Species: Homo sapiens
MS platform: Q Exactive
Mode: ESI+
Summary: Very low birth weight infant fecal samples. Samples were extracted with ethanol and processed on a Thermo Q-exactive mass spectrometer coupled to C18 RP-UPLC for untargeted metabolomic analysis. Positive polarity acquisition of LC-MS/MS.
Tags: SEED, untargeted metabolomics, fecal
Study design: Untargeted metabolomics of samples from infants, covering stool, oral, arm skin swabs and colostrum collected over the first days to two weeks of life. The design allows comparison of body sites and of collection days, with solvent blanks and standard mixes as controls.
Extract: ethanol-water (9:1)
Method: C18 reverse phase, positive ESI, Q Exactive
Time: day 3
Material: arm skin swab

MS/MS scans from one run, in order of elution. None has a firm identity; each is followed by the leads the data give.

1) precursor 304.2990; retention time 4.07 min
# DOMINANT, above 50% of base peak
91.0543 [C7H7+], 304.2993 [C21H38N+ precursor]
# INTERMEDIATE, 15-50%
58.0656 [C3H8N+], 212.2373 [C14H30N+]
# MINOR, below 15%
57.0703, 59.0690, 71.0857, 81.0700, 83.0858, 85.0650, 92.0576, 93.0699, 95.0491, 95.0855, 99.0804, 105.0700, 107.0856, 109.0649, 109.1013, 121.1008, 133.1013, 147.1166, 179.1062, 191.1064, 213.2407, 241.1110, 287.1640
Interpretation: [M]+ of C21H38N; a weak lead is Benzododecinium, CCCCCCCCCCCC[N+](C)(C)Cc1ccccc1 or something close to it.
Structure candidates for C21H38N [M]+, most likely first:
- Benzododecinium, CCCCCCCCCCCC[N+](C)(C)Cc1ccccc1 (0.54)
- other (0.46)

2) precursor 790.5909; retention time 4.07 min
# DOMINANT, above 50% of base peak
59.0496 [C3H7O+]
# INTERMEDIATE, 15-50%
117.0910 [C6H13O2+]
# MINOR, below 15%
57.0340 [C3H5O+], 60.0530, 81.0699, 87.0441, 97.1013, 99.0803, 101.0963, 115.0754 [C6H11O2+], 118.0945, 175.1329 [C9H19O3+], 176.1363, 189.1121, 227.1277, 233.1748, 447.3489, 448.3504
Interpretation: [M+NH4]+ of C39H80O14, probably CC(O)COC(C)COC(C)COC(C)COC(C)COC(C)COC(C)COC(C)COC(C)COC(C)COC(C)COC(C)COC(C)CO.
Structure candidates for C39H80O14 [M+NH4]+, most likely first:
- CC(O)COC(C)COC(C)COC(C)COC(C)COC(C)COC(C)COC(C)COC(C)COC(C)COC(C)COC(C)COC(C)CO (0.77)
- other (0.23)

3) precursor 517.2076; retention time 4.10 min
# DOMINANT, above 50% of base peak
149.0598 [C9H9O2+]
# INTERMEDIATE, 15-50%
105.0335 [C7H5O+]
# MINOR, below 15%
55.0547, 57.0704, 59.0496, 67.0546, 69.0702, 71.0858, 81.0700, 83.0493, 83.0859, 89.0598, 93.0699 [C7H9+], 95.0491, 95.0856, 97.1014, 99.0440, 99.0804, 104.1070, 107.0856, 109.0651, 109.1012, 111.0804, 113.0596 [C6H9O2+], 121.1014, 123.0803, 125.0961, 137.0957, 150.0631, 163.0757, 173.1173, 189.1120, 193.0860 [C11H13O3+], 275.1998, 293.2106, 351.1427
Interpretation: Tentative composition C27H33O10+.
Structure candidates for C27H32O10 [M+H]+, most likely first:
- O=C(CCCC(=O)OCCOCCOC(=O)c1ccccc1)OCCOCCOC(=O)c1ccccc1 (in silico) (0.11)
- other (0.89)

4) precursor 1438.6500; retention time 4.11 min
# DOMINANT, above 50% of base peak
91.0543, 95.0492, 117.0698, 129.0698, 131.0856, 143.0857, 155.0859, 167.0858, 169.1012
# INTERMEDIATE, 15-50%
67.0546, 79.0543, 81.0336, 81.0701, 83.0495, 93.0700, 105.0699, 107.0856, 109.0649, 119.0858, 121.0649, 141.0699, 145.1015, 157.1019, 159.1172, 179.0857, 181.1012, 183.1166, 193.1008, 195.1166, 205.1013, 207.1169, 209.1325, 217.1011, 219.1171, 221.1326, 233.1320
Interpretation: By mass alone: 169.1012 C13H13+, 159.1172 C12H15+, 157.1019 C12H13+, 155.0859 C12H11+, 145.1015 C11H13+, 143.0857 C11H11+, 141.0699 C11H9+, 131.0856 C10H11+, 129.0698 C10H9+, 119.0858 C9H11+, 117.0698 C9H9+, 107.0856 C8H11+, 105.0699 C8H9+, 93.0700 C7H9+, 91.0543 C7H7+, 81.0701 C6H9+, 79.0543 C6H7+, 67.0546 C5H7+. No formula scored well. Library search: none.

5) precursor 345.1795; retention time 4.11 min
# DOMINANT, above 50% of base peak
345.1796 [C15H31NaO5P+ precursor]
# INTERMEDIATE, 15-50%
163.0754 [C10H11O2+], 289.1169 [C11H23NaO5P+]
# MINOR, below 15%
55.0547 [C4H7+], 57.0704 [C4H9+], 67.0546 [C5H7+], 69.0702 [C5H9+], 79.0544 [C6H7+], 81.0700 [C6H9+], 83.0493 [C5H7O+], 83.0857 [C6H11+], 85.0648 [C5H9O+], 93.0699 [C7H9+], 95.0855 [C7H11+], 97.1013 [C7H13+], 99.0806 [C6H11O+], 105.0335 [C7H5O+], 107.0855 [C8H11+], 109.1012 [C8H13+], 111.0803 [C7H11O+], 119.0493 [C8H7O+], 119.0854 [C9H11+], 121.1012 [C9H13+], 125.0961 [C8H13O+], 127.1116 [C8H15O+], 133.1012 [C10H13+], 135.1164 [C10H15+], 139.1115 [C9H15O+], 147.1166 [C11H15+], 149.0598 [C9H9O2+], 149.0960 [C10H13O+], 164.0787, 215.0443 [C7H13NaO4P+], 233.0547 [C7H15NaO5P+], 290.1212, 309.2418
Interpretation: [M+Na]+ of C15H31O5P; best candidate, uncertain: butyl 3-dibutoxyphosphorylpropanoate, CCCCOC(=O)CCP(=O)(OCCCC)OCCCC. This ion alone may not settle the call.

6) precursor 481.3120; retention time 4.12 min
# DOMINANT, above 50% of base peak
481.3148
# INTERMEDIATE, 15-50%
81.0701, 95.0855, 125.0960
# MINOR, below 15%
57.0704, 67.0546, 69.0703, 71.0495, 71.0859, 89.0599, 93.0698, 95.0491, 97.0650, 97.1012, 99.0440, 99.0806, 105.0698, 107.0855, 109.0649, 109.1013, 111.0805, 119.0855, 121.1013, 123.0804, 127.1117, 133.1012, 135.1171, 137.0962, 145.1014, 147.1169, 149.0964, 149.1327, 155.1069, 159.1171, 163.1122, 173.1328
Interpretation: Tentative composition C23H47NO7P+. The selected precursor is its M+1 isotope peak.

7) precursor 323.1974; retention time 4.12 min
# DOMINANT, above 50% of base peak
136.9998 [C3H6O4P+]
# INTERMEDIATE, 15-50%
211.0730 [C7H16O5P+]
# MINOR, below 15%
71.0858, 109.0049, 138.0032, 153.0909, 155.0104 [C3H8O5P+], 193.0624 [C7H14O4P+], 212.0764, 267.1353 [C11H24O5P+], 323.1950 [C15H32O5P+ precursor]
Interpretation: [M+H]+ of C15H31O5P, probably butyl 3-dibutoxyphosphorylpropanoate, CCCCOC(=O)CCP(=O)(OCCCC)OCCCC.
Structure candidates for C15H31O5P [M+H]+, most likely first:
- butyl 3-dibutoxyphosphorylpropanoate, CCCCOC(=O)CCP(=O)(OCCCC)OCCCC (0.73)
- other (0.27)

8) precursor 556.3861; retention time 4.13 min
# DOMINANT, above 50% of base peak
59.0496 [C3H7O+]
# INTERMEDIATE, 15-50%
71.0495 [C4H7O+], 71.0858 [C5H11+], 81.0701 [C6H9+], 83.0493 [C5H7O+], 87.0441 [C4H7O2+], 89.0598, 93.0699 [C7H9+], 95.0857 [C7H11+], 107.0856 [C8H11+], 109.1012 [C8H13+], 125.0961 [C8H13O+], 127.1118 [C8H15O+], 133.0859, 133.1012 [C10H13+], 143.1066 [C8H15O2+]
# MINOR, below 15%
55.0547 [C4H7+], 57.0704 [C4H9+], 67.0546 [C5H7+], 69.0702 [C5H9+], 95.0491 [C6H7O+], 97.1013 [C7H13+], 99.0441 [C5H7O2+], 99.0805 [C6H11O+], 109.0649 [C7H9O+], 111.0804 [C7H11O+], 119.0857 [C9H11+], 121.0651 [C8H9O+], 121.1011 [C9H13+], 123.0804 [C8H11O+], 135.0804 [C9H11O+], 149.0963 [C10H13O+], 151.1120 [C10H15O+], 155.1069 [C9H15O2+], 227.1275 [C12H19O4+], 447.3464 [C28H47O4+]
Interpretation: Tentative composition C30H54NO8+. This ion alone may not settle the call.

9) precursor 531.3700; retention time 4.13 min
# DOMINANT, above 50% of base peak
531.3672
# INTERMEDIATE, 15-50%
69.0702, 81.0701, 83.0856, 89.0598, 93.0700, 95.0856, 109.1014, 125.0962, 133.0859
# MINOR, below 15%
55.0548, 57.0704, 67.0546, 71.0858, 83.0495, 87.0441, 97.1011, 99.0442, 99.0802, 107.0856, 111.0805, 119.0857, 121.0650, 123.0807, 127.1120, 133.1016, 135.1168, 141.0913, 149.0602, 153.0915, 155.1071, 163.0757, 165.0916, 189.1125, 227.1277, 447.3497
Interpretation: By mass alone: 135.1168 C10H15+, 133.1016 C10H13+, 119.0857 C9H11+, 109.1014 C8H13+, 107.0856 C8H11+, 97.1011 C7H13+, 95.0856 C7H11+, 93.0700 C7H9+, 89.0598 C4H9O2+, 87.0441 C4H7O2+, 83.0856 C6H11+, 81.0701 C6H9+, 71.0858 C5H11+, 69.0702 C5H9+, 67.0546 C5H7+, 57.0704 C4H9+, 55.0548 C4H7+. No formula scored well. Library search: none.

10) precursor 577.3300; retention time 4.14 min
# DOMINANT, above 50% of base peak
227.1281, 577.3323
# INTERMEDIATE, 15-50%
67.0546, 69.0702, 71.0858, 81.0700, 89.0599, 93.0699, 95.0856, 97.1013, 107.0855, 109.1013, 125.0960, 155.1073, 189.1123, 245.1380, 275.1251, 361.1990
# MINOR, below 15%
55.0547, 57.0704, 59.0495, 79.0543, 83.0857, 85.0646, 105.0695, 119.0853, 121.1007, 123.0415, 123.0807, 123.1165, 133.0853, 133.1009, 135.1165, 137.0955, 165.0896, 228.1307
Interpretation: By mass alone: 155.1073 C9H15O2+, 135.1165 C10H15+, 133.1009 C10H13+, 123.1165 C9H15+, 121.1007 C9H13+, 119.0853 C9H11+, 109.1013 C8H13+, 107.0855 C8H11+, 105.0695 C8H9+, 97.1013 C7H13+, 95.0856 C7H11+, 93.0699 C7H9+, 89.0599 C4H9O2+, 83.0857 C6H11+, 81.0700 C6H9+, 79.0543 C6H7+, 71.0858 C5H11+, 69.0702 C5H9+, 67.0546 C5H7+, 59.0495 C3H7O+, 57.0704 C4H9+, 55.0547 C4H7+. Formula candidates: C32H50O7P+ 0.16. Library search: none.

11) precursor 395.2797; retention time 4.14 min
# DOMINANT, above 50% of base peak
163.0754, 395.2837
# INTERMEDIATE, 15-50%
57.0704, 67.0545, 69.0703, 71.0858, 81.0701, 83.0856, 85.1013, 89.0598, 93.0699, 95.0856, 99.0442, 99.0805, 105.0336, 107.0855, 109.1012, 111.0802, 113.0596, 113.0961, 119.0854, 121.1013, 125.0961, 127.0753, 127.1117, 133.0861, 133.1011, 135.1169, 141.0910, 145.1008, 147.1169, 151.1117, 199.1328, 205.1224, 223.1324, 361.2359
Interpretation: Formula candidates: C23H39O5+ 0.78. If C23H39O5+: fragment formulas: 361.2359 C22H33O4+, 223.1324 C13H19O3+, 205.1224 C13H17O2+, 199.1328 C11H19O3+, 163.0754 C10H11O2+, 151.1117 C10H15O+, 147.1169 C11H15+, 145.1008 C11H13+, 141.0910 C8H13O2+, 135.1169 C10H15+, 133.1011 C10H13+, 127.1117 C8H15O+, 127.0753 C7H11O2+, 125.0961 C8H13O+, 121.1013 C9H13+, 119.0854 C9H11+, 113.0961 C7H13O+, 113.0596 C6H9O2+, 111.0802 C7H11O+, 109.1012 C8H13+, 107.0855 C8H11+, 105.0336 C7H5O+, 99.0805 C6H11O+, 99.0442 C5H7O2+, 95.0856 C7H11+, 93.0699 C7H9+, 85.1013 C6H13+, 83.0856 C6H11+, 81.0701 C6H9+, 71.0858 C5H11+, 69.0703 C5H9+, 67.0545 C5H7+, 57.0704 C4H9+. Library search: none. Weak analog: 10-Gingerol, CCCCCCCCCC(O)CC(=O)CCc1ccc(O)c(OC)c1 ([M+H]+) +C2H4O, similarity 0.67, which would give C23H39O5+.

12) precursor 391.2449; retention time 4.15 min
# DOMINANT, above 50% of base peak
149.0234 [C8H5O3+], 391.2458 [C21H36NaO5+ precursor]
# MINOR, below 15%
57.0704 [C4H9+], 67.0546 [C5H7+], 69.0702 [C5H9+], 71.0858 [C5H11+], 81.0701 [C6H9+], 83.0492, 83.0858, 85.0649, 93.0700 [C7H9+], 95.0855 [C7H11+], 97.1012, 99.0441, 99.0805, 107.0854 [C8H11+], 109.0650, 109.1012 [C8H13+], 111.0805 [C7H11O+], 119.0855, 121.1011 [C9H13+], 123.1169 [C9H15+], 125.0962, 127.1112 [C8H15O+], 133.1010 [C10H13+], 149.0600, 150.0267, 155.1063, 165.0914, 167.0339 [C8H7O4+], 173.1176, 201.1484 [C11H21O3+], 229.1432 [C12H21O4+], 249.1459 [C13H22NaO3+], 327.1852, 355.2494 [C20H35O5+]
Interpretation: C21H36NaO5+; most likely C21H36O5 as [M+Na]+. No structure assigned. This scan alone may not settle the call.

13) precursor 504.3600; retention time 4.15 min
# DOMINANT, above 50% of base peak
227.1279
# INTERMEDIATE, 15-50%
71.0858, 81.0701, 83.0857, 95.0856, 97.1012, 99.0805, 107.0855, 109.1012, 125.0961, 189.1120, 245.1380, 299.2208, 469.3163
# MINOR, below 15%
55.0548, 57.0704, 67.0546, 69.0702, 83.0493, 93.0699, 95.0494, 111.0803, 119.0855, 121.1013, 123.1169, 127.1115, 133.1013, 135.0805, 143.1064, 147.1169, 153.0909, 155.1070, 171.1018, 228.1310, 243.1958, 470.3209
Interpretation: By mass alone: 147.1169 C11H15+, 133.1013 C10H13+, 123.1169 C9H15+, 121.1013 C9H13+, 119.0855 C9H11+, 109.1012 C8H13+, 107.0855 C8H11+, 97.1012 C7H13+, 95.0856 C7H11+, 93.0699 C7H9+, 83.0857 C6H11+, 81.0701 C6H9+, 71.0858 C5H11+, 69.0702 C5H9+, 67.0546 C5H7+, 57.0704 C4H9+, 55.0548 C4H7+. No formula scored well. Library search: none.

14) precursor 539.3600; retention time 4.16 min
# DOMINANT, above 50% of base peak
59.0497 [C3H7O+], 81.0701 [C6H9+], 89.0598, 93.0700 [C7H9+], 95.0857 [C7H11+], 107.0856 [C8H11+], 109.1012 [C8H13+], 125.0962 [C8H13O+]
# INTERMEDIATE, 15-50%
57.0704 [C4H9+], 67.0545 [C5H7+], 69.0702 [C5H9+], 71.0494 [C4H7O+], 71.0858 [C5H11+], 87.0441 [C4H7O2+], 97.0649 [C6H9O+], 97.1012 [C7H13+], 99.0442 [C5H7O2+], 105.0700 [C8H9+], 109.0649 [C7H9O+], 111.0805 [C7H11O+], 119.0857 [C9H11+], 121.0648 [C8H9O+], 121.1013 [C9H13+], 123.0805 [C8H11O+], 127.1118 [C8H15O+], 133.0860, 133.1012 [C10H13+], 135.0802 [C9H11O+], 135.1168 [C10H15+], 143.1067 [C8H15O2+], 147.1171 [C11H15+], 149.0965 [C10H13O+], 151.1118 [C10H15O+], 193.1230 [C12H17O2+], 227.1274 [C12H19O4+], 539.3521 [C30H51O8+ precursor]
Interpretation: Tentative composition C30H51O8+. This scan alone may not settle the call.

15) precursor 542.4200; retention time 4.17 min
# DOMINANT, above 50% of base peak
89.0598, 107.0856 [C8H11+], 125.0962 [C8H13O+], 133.0859, 143.1068 [C8H15O2+]
# INTERMEDIATE, 15-50%
55.0547 [C4H7+], 57.0703 [C4H9+], 59.0497 [C3H7O+], 67.0546 [C5H7+], 69.0702 [C5H9+], 71.0495 [C4H7O+], 71.0858 [C5H11+], 81.0701 [C6H9+], 83.0858 [C6H11+], 85.0650 [C5H9O+], 85.1013 [C6H13+], 87.0441 [C4H7O2+], 93.0699 [C7H9+], 95.0492 [C6H7O+], 95.0856 [C7H11+], 97.1012 [C7H13+], 99.0442 [C5H7O2+], 109.1013 [C8H13+], 119.0857 [C9H11+], 121.1012 [C9H13+], 127.1118 [C8H15O+], 133.1012 [C10H13+], 135.1168 [C10H15+], 147.1170 [C11H15+], 149.0960 [C10H13O+], 151.1120 [C10H15O+], 153.0911 [C9H13O2+], 155.1073 [C9H15O2+], 165.1275 [C11H17O+], 193.1588 [C13H21O+], 447.3471 [C28H47O4+]
Interpretation: C34H56NO4+; most likely C34H52O4 as [M+NH4]+. No structure assigned. This scan alone may not settle the call.

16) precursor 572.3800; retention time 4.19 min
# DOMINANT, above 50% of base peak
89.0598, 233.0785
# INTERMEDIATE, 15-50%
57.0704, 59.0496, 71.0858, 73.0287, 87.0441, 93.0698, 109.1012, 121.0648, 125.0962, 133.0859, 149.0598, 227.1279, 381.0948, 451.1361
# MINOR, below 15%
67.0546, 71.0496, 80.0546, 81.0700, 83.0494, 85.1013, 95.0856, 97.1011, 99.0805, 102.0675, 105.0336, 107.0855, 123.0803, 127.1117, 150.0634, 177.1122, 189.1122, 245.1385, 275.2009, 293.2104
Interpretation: By mass alone: 109.1012 C8H13+, 107.0855 C8H11+, 97.1011 C7H13+, 95.0856 C7H11+, 93.0698 C7H9+, 89.0598 C4H9O2+, 87.0441 C4H7O2+, 85.1013 C6H13+, 81.0700 C6H9+, 73.0287 C3H5O2+, 71.0858 C5H11+, 71.0496 C4H7O+, 67.0546 C5H7+, 59.0496 C3H7O+, 57.0704 C4H9+. No formula scored well. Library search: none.
